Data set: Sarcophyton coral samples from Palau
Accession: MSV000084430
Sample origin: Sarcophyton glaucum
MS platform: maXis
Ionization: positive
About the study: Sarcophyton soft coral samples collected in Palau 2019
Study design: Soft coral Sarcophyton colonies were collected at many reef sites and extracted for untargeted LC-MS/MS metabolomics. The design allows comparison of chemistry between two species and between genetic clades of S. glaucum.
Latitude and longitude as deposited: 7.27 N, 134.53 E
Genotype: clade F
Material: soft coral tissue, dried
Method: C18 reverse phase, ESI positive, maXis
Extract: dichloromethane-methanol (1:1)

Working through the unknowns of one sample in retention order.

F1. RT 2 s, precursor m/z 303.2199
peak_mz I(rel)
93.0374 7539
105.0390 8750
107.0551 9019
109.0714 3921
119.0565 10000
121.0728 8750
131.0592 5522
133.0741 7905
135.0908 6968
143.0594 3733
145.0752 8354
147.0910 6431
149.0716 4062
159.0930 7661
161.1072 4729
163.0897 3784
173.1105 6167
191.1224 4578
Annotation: Unknown.

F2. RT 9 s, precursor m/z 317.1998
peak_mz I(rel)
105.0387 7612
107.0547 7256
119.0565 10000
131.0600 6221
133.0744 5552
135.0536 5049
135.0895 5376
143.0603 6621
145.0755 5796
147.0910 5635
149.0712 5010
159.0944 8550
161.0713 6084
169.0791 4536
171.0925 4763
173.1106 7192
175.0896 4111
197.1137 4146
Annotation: Fragments with one fitting formula: 145.0755 C9H9N2+, 143.0603 C9H7N2+, 131.0600 C8H7N2+.

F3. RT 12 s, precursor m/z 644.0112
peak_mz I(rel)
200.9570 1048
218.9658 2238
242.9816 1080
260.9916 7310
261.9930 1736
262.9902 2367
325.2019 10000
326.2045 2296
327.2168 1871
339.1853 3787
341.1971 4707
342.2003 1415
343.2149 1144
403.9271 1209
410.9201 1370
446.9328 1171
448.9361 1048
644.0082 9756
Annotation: Likely inorganic or metal-containing ion. This scan alone may not settle the call. Estimated probability 0.78.

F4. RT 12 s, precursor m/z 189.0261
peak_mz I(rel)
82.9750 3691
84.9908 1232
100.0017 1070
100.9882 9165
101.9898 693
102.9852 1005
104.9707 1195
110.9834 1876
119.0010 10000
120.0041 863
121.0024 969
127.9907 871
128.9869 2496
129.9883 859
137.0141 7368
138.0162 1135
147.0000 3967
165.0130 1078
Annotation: Likely inorganic or metal-containing ion. This scan alone may not settle the call. Estimated probability 0.78.

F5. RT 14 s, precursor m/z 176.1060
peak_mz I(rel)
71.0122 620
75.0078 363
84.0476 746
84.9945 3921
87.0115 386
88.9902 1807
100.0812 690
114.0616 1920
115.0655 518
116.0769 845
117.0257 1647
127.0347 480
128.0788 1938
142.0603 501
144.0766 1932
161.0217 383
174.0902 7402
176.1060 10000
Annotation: No annotation.

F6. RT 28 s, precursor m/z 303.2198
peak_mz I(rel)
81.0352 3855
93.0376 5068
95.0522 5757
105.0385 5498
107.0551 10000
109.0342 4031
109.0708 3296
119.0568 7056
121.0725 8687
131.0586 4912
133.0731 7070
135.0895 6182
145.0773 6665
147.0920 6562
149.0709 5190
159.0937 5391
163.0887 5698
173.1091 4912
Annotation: Fragments with one fitting formula: 147.0920 C9H11N2+.

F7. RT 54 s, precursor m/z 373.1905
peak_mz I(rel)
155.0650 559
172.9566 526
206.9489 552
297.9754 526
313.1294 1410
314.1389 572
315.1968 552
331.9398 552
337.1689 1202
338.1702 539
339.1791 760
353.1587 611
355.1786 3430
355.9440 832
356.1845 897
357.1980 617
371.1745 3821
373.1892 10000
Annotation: Precursor loses H2O to 355.1786, 2 H2O to 337.1689.

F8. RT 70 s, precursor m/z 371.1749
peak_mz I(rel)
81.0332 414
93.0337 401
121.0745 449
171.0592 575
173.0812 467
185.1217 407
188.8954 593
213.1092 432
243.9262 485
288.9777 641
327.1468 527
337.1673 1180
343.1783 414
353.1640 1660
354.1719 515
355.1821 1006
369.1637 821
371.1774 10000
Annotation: Precursor loses H2O to 353.1640, CO to 343.1783. Fragments with one fitting formula: 93.0337 C6H5O+, 81.0332 C5H5O+.

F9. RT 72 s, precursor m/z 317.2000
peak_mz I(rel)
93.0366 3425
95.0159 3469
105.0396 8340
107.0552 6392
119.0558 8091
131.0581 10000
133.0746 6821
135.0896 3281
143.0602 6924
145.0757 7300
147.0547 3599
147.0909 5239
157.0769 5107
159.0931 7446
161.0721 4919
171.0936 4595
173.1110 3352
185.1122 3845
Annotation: Fragments with one fitting formula: 145.0757 C9H9N2+, 143.0602 C9H7N2+.

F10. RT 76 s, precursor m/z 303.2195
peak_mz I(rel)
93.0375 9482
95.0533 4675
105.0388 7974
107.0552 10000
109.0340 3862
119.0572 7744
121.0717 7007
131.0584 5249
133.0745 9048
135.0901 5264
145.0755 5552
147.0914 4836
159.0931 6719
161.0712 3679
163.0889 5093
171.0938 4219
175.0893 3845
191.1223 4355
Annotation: Fragments with one fitting formula: 147.0914 C9H11N2+.

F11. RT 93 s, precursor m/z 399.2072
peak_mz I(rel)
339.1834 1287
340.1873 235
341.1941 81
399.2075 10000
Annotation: Tentative composition C26H27N2O2+. This scan alone may not settle the call.

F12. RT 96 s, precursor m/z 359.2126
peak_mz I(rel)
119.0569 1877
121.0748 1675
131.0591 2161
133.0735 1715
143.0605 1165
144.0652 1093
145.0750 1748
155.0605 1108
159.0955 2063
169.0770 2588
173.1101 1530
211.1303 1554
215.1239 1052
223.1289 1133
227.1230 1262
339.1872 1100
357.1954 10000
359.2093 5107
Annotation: Fragments with one fitting formula: 144.0652 C6H10NO3+, 143.0605 C9H7N2+.

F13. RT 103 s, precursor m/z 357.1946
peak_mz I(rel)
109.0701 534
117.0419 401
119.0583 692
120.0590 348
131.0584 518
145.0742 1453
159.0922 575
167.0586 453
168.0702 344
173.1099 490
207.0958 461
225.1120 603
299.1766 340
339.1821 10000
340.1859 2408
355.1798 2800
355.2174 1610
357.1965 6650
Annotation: Fragments with one fitting formula: 159.0922 C10H11N2+. Tentative formulas, best first: C17H30N2O4P+, score 0.49; C22H26N2NaO+, score 0.10.

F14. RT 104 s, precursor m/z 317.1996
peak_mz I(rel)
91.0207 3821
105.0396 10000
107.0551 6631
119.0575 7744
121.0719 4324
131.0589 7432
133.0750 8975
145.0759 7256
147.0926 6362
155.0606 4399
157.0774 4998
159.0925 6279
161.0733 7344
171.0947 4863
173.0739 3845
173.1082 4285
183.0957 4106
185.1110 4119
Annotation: Fragments with one fitting formula: 145.0759 C9H9N2+.

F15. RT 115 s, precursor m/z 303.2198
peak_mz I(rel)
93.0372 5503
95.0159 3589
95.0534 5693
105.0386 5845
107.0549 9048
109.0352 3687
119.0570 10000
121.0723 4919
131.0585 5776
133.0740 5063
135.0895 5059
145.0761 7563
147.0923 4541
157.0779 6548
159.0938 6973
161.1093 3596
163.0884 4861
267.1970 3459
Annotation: Fragments with one fitting formula: 145.0761 C9H9N2+.
